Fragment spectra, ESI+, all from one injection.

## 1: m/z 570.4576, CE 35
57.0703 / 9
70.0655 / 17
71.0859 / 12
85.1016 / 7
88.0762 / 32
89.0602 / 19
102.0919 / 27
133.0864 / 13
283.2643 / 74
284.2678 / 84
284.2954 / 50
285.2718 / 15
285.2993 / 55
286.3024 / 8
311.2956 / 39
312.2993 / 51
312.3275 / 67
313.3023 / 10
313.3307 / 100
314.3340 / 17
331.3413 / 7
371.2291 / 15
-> Tentative composition C29H64NO9+. (p = 0.74) The spectrum may be mixed. RT = 11.5 min.
Fragment ions: 57.0703 = C4H9+; 71.0859 = C5H11+; 85.1016 = C6H13+; 89.0602 = C4H9O2+; 133.0864 = C6H13O3+; 283.2643 = C18H35O2+; 284.2954 = C18H38NO+; 311.2956 = C20H39O2+; 312.3275 = C20H42NO+; 371.2291 = C16H35O9+

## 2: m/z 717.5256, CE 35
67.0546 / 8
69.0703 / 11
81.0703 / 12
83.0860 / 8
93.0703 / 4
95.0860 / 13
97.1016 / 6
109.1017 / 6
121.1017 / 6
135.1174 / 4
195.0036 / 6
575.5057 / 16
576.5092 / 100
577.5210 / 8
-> The ion is C39H75NO8P+. The selected precursor is its M+1 isotope peak. RT = 11.5 min

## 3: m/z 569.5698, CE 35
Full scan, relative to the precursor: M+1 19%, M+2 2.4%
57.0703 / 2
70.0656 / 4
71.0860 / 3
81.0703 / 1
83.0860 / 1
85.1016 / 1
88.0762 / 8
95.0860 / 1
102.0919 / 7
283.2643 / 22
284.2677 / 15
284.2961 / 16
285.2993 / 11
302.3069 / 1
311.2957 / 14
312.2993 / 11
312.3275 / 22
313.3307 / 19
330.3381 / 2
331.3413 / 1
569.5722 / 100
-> The ion is C36H74NO3+. The selected precursor is its M+1 isotope peak. (p = 0.96). RT = 11.5 min

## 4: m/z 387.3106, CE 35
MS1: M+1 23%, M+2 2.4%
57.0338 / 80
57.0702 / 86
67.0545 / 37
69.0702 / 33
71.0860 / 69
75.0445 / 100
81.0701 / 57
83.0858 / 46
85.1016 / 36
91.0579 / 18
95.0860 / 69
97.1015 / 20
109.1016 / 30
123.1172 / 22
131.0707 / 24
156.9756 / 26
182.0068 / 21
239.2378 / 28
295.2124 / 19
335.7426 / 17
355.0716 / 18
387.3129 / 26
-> Likely formula C22H42O5 ([M+H]+, ion C22H43O5+). (p = 0.82). RT = 11.5 min.
Fragment ions: 57.0338 = C3H5O+; 57.0702 = C4H9+; 67.0545 = C5H7+; 69.0702 = C5H9+; 71.0860 = C5H11+; 75.0445 = C3H7O2+; 81.0701 = C6H9+; 83.0858 = C6H11+; 85.1016 = C6H13+; 95.0860 = C7H11+; 97.1015 = C7H13+; 109.1016 = C8H13+; 123.1172 = C9H15+; 131.0707 = C6H11O3+; 239.2378 = C16H31O+; 387.3129 = C22H43O5+ precursor

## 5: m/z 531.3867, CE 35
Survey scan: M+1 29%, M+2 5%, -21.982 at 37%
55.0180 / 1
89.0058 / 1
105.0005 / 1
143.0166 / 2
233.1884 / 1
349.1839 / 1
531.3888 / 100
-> The ion is C27H56NaO8+. Another ion of the same compound would help confirm this. RT = 11.4 min

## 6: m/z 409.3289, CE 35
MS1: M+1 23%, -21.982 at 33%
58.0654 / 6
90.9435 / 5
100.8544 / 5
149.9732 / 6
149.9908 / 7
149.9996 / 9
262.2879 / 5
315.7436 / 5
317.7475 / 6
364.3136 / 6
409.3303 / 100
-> The ion is C23H46NaO4+. Another ion of the same compound would help confirm this. RT = 11.4 min

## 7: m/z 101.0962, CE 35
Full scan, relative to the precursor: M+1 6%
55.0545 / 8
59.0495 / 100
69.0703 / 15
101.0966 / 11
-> Likely formula C6H12O ([M+H]+, ion C6H13O+). (p = 0.86). RT = 11.4 min.
Possible structures for C6H12O [M+H]+ (probability): Methyl isobutyl ketone, CC(=O)CC(C)C (0.30); 1-methoxypent-1-ene, CCCC=COC (0.21); 1-methoxy-3-methylbut-1-ene, COC=CC(C)C (0.07); other (0.42)
Fragment ions: 55.0545 = C4H7+ (C2H6O lost); 59.0495 = C3H7O+ (C3H6 lost); 69.0703 = C5H9+ (CH4O lost); 101.0966 = C6H13O+ precursor

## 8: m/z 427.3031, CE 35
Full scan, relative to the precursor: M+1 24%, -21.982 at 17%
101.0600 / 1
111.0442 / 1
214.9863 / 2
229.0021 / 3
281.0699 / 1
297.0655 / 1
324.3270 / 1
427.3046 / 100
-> Small ions: 111.0442 C6H7O2+, 101.0600 C5H9O2+. RT = 11.5 min

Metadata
Source: Vibrio cholerae
MS platform: Thermo Fusion Orbitrap
Run details: material: bacterial cells; strain: N16961 background; method: rp pos; sample source: Bacterial origin; factor: mutanat
Study: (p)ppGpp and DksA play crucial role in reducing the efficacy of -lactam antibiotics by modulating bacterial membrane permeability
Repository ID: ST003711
